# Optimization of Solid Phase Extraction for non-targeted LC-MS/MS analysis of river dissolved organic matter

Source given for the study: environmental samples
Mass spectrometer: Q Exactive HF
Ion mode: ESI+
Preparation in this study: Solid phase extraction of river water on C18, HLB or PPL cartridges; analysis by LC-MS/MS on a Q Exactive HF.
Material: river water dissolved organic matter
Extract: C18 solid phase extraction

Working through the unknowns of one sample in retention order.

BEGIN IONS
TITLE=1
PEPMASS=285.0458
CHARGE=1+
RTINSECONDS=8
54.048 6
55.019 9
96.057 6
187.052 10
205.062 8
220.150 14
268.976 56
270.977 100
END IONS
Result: Likely inorganic or metal-containing ion.

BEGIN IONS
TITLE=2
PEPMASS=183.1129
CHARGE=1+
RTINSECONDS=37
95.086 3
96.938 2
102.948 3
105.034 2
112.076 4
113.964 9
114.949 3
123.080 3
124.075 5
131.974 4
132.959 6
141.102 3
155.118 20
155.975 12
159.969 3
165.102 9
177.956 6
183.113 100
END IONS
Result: Best ion formula, uncertain: C9H15N2O2+. The call may need more than this one scan.

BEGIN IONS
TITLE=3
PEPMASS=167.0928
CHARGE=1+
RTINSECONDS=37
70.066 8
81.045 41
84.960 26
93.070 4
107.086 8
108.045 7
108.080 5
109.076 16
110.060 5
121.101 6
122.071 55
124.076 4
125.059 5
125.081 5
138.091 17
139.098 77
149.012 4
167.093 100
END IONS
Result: Tentatively 4-amino-5-formamidomethyl-2-methylpyrimidine, Cc1ncc(CNC=O)c(N)n1 (C7H10N4O, [M+H]+).
Ranked candidates for C7H10N4O [M+H]+: 4-amino-5-formamidomethyl-2-methylpyrimidine, Cc1ncc(CNC=O)c(N)n1: 61% | something else: 39%
Peak formulas, by exact mass: 70.066 C4H8N+ loss of C3H3N3O | 81.045 C4H5N2+ loss of C3H6N2O | 108.045 C6H6NO+ loss of CH5N3 | 109.076 C6H9N2+ loss of CH2N2O | 110.060 C6H8NO+ loss of CH3N3 | 122.071 C6H8N3+ loss of CH3NO | 125.081 C5H9N4+ loss of C2H2O | 138.091 C6H10N4+• | 139.098 C6H11N4+ loss of CO | 167.093 C7H11N4O+ precursor
